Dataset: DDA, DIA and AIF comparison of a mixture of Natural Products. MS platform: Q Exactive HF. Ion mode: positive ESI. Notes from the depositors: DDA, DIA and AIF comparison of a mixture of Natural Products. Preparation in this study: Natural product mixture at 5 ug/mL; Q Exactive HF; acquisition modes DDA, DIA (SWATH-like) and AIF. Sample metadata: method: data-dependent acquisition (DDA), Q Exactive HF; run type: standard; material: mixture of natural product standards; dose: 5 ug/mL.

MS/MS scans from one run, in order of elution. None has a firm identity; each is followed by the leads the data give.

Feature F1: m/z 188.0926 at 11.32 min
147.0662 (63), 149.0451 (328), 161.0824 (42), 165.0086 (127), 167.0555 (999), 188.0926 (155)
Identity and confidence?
Likely siloxane background ion. Estimated probability 0.95.

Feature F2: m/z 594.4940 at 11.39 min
55.0550 (110, C4H7+), 57.0706 (117, C4H9+), 69.0706 (234, C5H9+), 71.0861 (68, C5H11+), 81.0706 (97, C6H9+), 83.0861 (234, C6H11+), 85.1017 (56, C6H13+), 89.0602 (999), 95.0863 (96, C7H11+), 97.1016 (220, C7H13+), 109.1017 (60, C8H13+), 111.1171 (113, C8H15+), 133.0861 (424), 177.1122 (98)
Annotation?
[M+NH4]+ of C32H64O8; a weak lead is CCCCCCCCC=CCCCCCCCCOCCOCCOCCOCCOCCOCCOCCO or something close to it. Likely class: Organooxygen compounds. Estimated probability 0.61.
Ranked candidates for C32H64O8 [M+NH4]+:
- CCCCCCCCC=CCCCCCCCCOCCOCCOCCOCCOCCOCCOCCO (0.61)
- other (0.39)

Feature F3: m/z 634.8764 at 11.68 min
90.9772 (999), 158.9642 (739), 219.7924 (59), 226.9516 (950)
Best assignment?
Likely inorganic or metal-containing ion. Estimated probability 0.80.

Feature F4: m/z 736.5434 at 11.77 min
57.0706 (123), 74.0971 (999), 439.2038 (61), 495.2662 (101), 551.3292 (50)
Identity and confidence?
By mass alone: 74.0971 C4H12N+. Candidate ion formulas, none certain: C46H75NO4P+ (83% of fragment height).

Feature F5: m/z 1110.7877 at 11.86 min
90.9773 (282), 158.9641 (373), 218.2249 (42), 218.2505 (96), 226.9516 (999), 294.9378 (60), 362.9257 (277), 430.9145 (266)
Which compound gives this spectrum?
Likely salt cluster ion: C16H12O28F6Na15+. Estimated probability 0.89.

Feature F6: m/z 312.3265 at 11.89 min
57.0708 (31, C4H9+), 74.0971 (137, C4H12N+), 90.9769 (51), 102.0920 (32, C5H12NO+), 118.0955 (26), 312.3267 (999, C20H42NO+ precursor)
What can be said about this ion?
C20H42NO+; most likely C20H41NO as [M+H]+. No structure assigned. Likely class: Fatty Acyls. Estimated probability 0.89.
Ranked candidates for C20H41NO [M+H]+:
- N,N-diethylhexadecanamide, CCCCCCCCCCCCCCCC(=O)N(CC)CC (0.47)
- Icosanamide, CCCCCCCCCCCCCCCCCCCC(N)=O (0.03)
- other (0.50)

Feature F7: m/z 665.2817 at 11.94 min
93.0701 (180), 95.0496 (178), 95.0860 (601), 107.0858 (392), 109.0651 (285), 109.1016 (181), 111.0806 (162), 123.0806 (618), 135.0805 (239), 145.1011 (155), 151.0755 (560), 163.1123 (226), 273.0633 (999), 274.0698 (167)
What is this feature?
By mass alone: 163.1123 C11H15O+, 145.1011 C11H13+, 135.0805 C9H11O+, 123.0806 C8H11O+, 111.0806 C7H11O+, 109.1016 C8H13+, 109.0651 C7H9O+, 107.0858 C8H11+, 95.0860 C7H11+, 95.0496 C6H7O+, 93.0701 C7H9+.

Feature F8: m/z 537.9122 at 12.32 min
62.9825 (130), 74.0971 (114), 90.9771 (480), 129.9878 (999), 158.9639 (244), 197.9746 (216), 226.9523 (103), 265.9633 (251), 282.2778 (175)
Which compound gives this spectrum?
Likely inorganic or metal-containing ion. Estimated probability 0.80.

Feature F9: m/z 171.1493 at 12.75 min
55.0551 (93, C4H7+), 62.9823 (197), 72.0450 (942, C3H6NO+), 83.0863 (204, C6H11+), 89.0715 (999, C3H9N2O+), 92.8735 (71), 93.0531 (60), 100.1127 (86, C6H14N+), 101.9998 (68), 110.1503 (70), 171.1493 (994, C9H19N2O+ precursor)
Identity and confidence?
C9H19N2O+; most likely C9H18N2O as [M+H]+. No structure assigned. Estimated probability 0.88.
Ranked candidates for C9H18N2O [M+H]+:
- 3-Cyclohexyl-1,1-dimethylurea, CN(C)C(=O)NC1CCCCC1 (0.14)
- other (0.86)

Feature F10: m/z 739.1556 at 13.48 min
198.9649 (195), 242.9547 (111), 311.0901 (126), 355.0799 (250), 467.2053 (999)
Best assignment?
Candidate ion formulas, none certain: C22H36N4O22P+ (84% of fragment height).

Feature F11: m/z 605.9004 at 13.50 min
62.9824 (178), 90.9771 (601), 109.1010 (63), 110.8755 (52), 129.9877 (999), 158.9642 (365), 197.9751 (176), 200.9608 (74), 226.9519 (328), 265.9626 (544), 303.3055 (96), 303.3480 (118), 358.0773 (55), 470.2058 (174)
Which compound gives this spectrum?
Likely inorganic or metal-containing ion. Estimated probability 0.80.

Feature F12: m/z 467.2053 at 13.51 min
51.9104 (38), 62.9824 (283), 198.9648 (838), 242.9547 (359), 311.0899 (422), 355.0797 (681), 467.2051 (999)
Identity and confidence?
Candidate ion formulas, none certain: C20H36O10P+ (72% of fragment height).

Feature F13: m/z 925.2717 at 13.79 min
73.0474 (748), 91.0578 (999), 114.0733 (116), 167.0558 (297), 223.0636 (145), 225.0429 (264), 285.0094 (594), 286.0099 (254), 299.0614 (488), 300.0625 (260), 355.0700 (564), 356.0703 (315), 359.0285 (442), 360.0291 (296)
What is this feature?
Likely siloxane background ion. Estimated probability 0.95.

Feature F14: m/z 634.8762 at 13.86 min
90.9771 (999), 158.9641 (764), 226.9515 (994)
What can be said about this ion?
Likely inorganic or metal-containing ion. Estimated probability 0.80.

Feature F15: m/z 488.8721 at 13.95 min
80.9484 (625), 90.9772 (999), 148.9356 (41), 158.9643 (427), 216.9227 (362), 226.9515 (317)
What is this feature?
Likely inorganic or metal-containing ion. Estimated probability 0.80.

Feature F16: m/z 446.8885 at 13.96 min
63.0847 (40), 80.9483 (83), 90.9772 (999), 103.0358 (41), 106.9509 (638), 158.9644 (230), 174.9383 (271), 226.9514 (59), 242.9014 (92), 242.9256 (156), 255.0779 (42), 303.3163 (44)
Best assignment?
Likely inorganic or metal-containing ion. Estimated probability 0.80.

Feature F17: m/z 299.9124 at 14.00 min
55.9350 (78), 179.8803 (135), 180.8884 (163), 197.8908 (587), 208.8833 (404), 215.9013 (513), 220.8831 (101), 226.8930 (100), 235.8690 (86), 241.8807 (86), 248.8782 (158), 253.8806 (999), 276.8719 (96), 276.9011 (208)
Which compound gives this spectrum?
Likely inorganic or metal-containing ion. Estimated probability 0.80.

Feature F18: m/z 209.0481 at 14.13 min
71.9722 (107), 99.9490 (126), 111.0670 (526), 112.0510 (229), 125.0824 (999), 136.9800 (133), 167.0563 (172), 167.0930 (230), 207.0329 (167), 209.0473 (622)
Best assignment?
By mass alone: 111.0670 C4H7N4+.

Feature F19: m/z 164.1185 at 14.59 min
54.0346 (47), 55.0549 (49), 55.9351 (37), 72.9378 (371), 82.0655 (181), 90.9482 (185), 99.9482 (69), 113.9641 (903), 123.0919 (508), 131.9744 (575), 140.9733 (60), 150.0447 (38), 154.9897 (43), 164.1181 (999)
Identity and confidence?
Composition C9H14N3+; not identified further. This scan alone may not settle the call. Some main peaks are unassigned, so the spectrum may be mixed.

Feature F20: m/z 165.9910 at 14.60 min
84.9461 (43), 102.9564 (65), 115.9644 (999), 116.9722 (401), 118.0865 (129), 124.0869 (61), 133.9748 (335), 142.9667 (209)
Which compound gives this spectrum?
Likely inorganic or metal-containing ion. Estimated probability 0.80.
